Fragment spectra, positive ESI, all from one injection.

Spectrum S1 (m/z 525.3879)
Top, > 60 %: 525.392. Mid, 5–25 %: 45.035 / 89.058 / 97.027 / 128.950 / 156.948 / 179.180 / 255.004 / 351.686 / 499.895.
Composition C32H54NaO4+; not identified further. Another ion of the same compound would help confirm this. Observed at 17.6 min.

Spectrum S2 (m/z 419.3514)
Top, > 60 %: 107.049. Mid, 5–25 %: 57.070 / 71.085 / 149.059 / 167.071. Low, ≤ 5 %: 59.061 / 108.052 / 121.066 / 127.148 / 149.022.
Likely formula C27H46O3 ([M+H]+, ion C27H47O3+). Class: Fatty Acyls. Observed at 17.0 min.
Peaks: 149.059 = C9H9O2+ | 107.049 = C7H7O+ | 71.085 = C5H11+ | 57.070 = C4H9+
Ranked candidates for C27H46O3 [M+H]+: octadecyl 3-(4-hydroxyphenyl)propanoate, CCCCCCCCCCCCCCCCCCOC(=O)CCc1ccc(O)cc1 29% | none of these 71%

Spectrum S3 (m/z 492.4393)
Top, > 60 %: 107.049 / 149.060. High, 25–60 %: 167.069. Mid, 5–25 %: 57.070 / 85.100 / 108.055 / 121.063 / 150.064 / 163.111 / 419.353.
[M+NH4]+ of C31H54O3; a weak lead is octadecyl 3-(3-tert-butyl-4-hydroxyphenyl)propanoate, CCCCCCCCCCCCCCCCCCOC(=O)CCc1ccc(O)c(C(C)(C)C)c1 or something close to it. Observed at 17.0 min.
Peaks: 419.353 = C27H47O3+ (C4H11N lost) | 167.069 = C9H11O3+ | 163.111 = C11H15O+ | 149.060 = C9H9O2+ | 107.049 = C7H7O+ | 85.100 = C6H13+ | 57.070 = C4H9+
Ranked candidates for C31H54O3 [M+NH4]+: octadecyl 3-(3-tert-butyl-4-hydroxyphenyl)propanoate, CCCCCCCCCCCCCCCCCCOC(=O)CCc1ccc(O)c(C(C)(C)C)c1 68% | tetradecyl 3-(3,5-ditert-butyl-4-hydroxyphenyl)propanoate, CCCCCCCCCCCCCCOC(=O)CCc1cc(C(C)(C)C)c(O)c(C(C)(C)C)c1 4% | none of these 28%

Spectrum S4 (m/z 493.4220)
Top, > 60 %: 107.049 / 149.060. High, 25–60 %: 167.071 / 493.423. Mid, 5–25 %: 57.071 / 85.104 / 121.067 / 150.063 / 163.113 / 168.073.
Ion formula probably C31H57O4+. Another ion of the same compound would help confirm this. Observed at 17.0 min.
Peaks: 493.423 = C31H57O4+ precursor | 167.071 = C9H11O3+ | 163.113 = C11H15O+ | 149.060 = C9H9O2+ | 107.049 = C7H7O+ | 57.071 = C4H9+

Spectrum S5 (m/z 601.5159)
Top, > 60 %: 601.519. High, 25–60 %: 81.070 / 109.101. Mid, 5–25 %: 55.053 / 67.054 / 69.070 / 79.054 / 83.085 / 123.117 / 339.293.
Ion formula probably C39H69O4+. This scan alone may not settle the call. Observed at 16.7 min.
Peaks: 601.519 = C39H69O4+ precursor | 123.117 = C9H15+ | 109.101 = C8H13+ | 83.085 = C6H11+ | 81.070 = C6H9+ | 79.054 = C6H7+ | 69.070 = C5H9+ | 67.054 = C5H7+ | 55.053 = C4H7+

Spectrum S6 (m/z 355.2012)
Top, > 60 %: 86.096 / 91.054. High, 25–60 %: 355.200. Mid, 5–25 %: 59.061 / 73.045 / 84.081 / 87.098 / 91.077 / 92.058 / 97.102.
Composition C21H27N2O3+; not identified further. This scan alone may not settle the call. Observed at 16.9 min.
Peaks: 355.200 = C21H27N2O3+ precursor | 91.054 = C7H7+ | 86.096 = C5H12N+ | 84.081 = C5H10N+ | 59.061 = C2H7N2+

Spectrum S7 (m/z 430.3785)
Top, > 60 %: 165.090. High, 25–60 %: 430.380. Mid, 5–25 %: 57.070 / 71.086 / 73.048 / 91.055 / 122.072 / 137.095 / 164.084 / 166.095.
By mass alone: 91.055 C7H7+, 71.086 C5H11+, 57.070 C4H9+. Formula candidates: C27H48N3O+ 0.26. Observed at 16.8 min.

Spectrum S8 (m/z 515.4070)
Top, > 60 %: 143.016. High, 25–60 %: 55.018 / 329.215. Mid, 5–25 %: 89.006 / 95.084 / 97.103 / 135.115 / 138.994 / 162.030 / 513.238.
By mass alone: 55.018 C3H3O+. Observed at 17.5 min.

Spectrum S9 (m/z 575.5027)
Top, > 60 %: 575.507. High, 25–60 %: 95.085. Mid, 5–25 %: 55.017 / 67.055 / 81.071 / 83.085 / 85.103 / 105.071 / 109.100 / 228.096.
Ion formula probably C37H67O4+. This scan alone may not settle the call. Observed at 17.7 min.
Peaks: 575.507 = C37H67O4+ precursor | 109.100 = C8H13+ | 105.071 = C8H9+ | 95.085 = C7H11+ | 83.085 = C6H11+ | 67.055 = C5H7+ | 55.017 = C3H3O+

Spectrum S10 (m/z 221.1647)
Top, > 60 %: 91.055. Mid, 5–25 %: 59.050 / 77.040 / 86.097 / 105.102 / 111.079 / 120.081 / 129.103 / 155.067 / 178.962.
Ion formula probably C13H21N2O+. This scan alone may not settle the call. Observed at 17.3 min.
Peaks: 129.103 = C6H13N2O+ (C7H8 lost) | 120.081 = C8H10N+ | 105.102 = C4H13N2O+ | 91.055 = C7H7+ | 86.097 = C5H12N+

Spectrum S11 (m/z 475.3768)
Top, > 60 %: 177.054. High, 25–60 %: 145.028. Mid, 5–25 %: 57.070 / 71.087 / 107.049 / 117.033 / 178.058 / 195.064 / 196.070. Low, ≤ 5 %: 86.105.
[M+H]+ of C30H50O4; a weak lead is icosyl (E)-3-(4-hydroxy-3-methoxyphenyl)prop-2-enoate, CCCCCCCCCCCCCCCCCCCCOC(=O)C=Cc1ccc(O)c(OC)c1 or something close to it. Observed at 16.6 min.
Peaks: 195.064 = C10H11O4+ | 177.054 = C10H9O3+ | 145.028 = C9H5O2+ | 117.033 = C8H5O+ | 107.049 = C7H7O+ | 57.070 = C4H9+
Ranked candidates for C30H50O4 [M+H]+: icosyl (E)-3-(4-hydroxy-3-methoxyphenyl)prop-2-enoate, CCCCCCCCCCCCCCCCCCCCOC(=O)C=Cc1ccc(O)c(OC)c1 63% | none of these 37%

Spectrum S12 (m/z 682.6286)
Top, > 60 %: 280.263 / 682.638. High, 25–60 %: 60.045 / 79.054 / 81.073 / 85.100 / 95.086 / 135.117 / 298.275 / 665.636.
Ion formula probably C42H84NO5+. This scan alone may not settle the call. Observed at 17.6 min.

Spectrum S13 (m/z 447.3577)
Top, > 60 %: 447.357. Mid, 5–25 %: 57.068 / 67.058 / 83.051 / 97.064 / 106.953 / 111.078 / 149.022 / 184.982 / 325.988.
Ion formula probably C30H48NaO+. Another ion of the same compound would help confirm this. Observed at 17.2 min.

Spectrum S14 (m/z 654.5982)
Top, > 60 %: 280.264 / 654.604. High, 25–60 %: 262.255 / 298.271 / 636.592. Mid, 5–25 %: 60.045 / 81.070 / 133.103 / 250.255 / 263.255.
Likely formula C40H79NO5 ([M+H]+, ion C40H80NO5+). This scan alone may not settle the call. Observed at 17.0 min.
Peaks: 654.604 = C40H80NO5+ precursor | 636.592 = C40H78NO4+ (H2O lost) | 280.264 = C18H34NO+ | 81.070 = C6H9+ | 60.045 = C2H6NO+

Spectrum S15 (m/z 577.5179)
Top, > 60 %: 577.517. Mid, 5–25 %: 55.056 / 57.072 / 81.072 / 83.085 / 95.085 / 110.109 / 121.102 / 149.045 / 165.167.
Ion formula probably C37H69O4+. Observed at 17.1 min.

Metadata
Mass spectrometer: Bruker Daltonics maXis series
Run type: pooled QC
Method: diluted 1:10 injection, positive mode
Study: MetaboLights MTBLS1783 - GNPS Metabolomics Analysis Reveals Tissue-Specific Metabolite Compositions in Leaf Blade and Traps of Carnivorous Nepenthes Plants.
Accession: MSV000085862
